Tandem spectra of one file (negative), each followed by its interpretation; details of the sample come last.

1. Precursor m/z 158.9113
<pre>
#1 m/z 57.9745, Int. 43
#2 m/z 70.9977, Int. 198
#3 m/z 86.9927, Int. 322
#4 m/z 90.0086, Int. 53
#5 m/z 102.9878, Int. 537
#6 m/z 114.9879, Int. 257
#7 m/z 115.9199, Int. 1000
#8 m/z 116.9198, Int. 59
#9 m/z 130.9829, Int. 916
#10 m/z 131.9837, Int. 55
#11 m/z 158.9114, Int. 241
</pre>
Reads as inorganic or metal-containing ion. (p = 0.80) The spectrum may be mixed. Retention time: 15.5 min. CE 30.

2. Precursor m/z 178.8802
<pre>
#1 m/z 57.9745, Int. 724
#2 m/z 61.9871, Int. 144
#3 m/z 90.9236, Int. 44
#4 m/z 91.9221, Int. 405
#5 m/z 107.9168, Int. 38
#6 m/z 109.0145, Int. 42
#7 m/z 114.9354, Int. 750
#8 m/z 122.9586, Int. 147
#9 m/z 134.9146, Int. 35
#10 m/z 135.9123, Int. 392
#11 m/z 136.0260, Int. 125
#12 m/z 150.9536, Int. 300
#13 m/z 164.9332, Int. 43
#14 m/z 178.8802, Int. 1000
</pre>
Reads as inorganic or metal-containing ion. (p = 0.80). Retention time: 15.5 min. CE 30.

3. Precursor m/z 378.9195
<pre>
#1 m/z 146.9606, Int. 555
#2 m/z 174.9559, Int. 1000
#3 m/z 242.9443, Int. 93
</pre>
Reads as inorganic or metal-containing ion. (p = 0.80). Retention time: 15.5 min. CE 30.

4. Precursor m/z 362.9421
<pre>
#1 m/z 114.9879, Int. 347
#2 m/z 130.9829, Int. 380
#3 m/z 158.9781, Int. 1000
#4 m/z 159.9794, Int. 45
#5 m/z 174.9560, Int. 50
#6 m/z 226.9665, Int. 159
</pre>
Reads as inorganic or metal-containing ion. (p = 0.80). Retention time: 15.5 min. CE 30.

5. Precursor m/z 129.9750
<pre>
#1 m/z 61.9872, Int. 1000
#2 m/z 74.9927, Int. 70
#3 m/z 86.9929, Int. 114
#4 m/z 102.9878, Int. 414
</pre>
Reads as inorganic or metal-containing ion. (p = 0.80). Retention time: 15.5 min. CE 30.

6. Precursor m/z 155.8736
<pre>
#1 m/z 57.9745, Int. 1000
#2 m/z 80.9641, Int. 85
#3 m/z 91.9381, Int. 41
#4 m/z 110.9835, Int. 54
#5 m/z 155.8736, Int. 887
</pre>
Reads as inorganic or metal-containing ion. (p = 0.80). Retention time: 15.5 min. CE 30.

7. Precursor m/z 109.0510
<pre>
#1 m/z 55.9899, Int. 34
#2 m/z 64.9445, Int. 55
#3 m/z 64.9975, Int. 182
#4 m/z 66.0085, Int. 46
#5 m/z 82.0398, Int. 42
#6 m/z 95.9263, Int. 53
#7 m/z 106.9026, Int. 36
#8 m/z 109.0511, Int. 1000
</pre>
Best ion formula, uncertain: C3H9O4-. A better scan would help confirm this. Retention time: 15.5 min. CE 30.

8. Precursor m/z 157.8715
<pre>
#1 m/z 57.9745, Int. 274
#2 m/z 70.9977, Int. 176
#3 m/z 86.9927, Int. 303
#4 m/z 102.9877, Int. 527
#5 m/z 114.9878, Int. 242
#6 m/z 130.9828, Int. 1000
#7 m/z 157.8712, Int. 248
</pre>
Reads as inorganic or metal-containing ion. (p = 0.80). Retention time: 15.5 min. CE 30.

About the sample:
Species: Homo sapiens
Acquired on: Thermo Q Exactive Orbitrap
Run details: material: cultured cells; method: negative mode, reversed phase; time: 24 h; strain: 5637 bladder cancer cell line; chromatography: Reversed phase; Acquity UPLC HSS T3 (150 x 2.1mm,1.8um); sample source: T24 cells
Study: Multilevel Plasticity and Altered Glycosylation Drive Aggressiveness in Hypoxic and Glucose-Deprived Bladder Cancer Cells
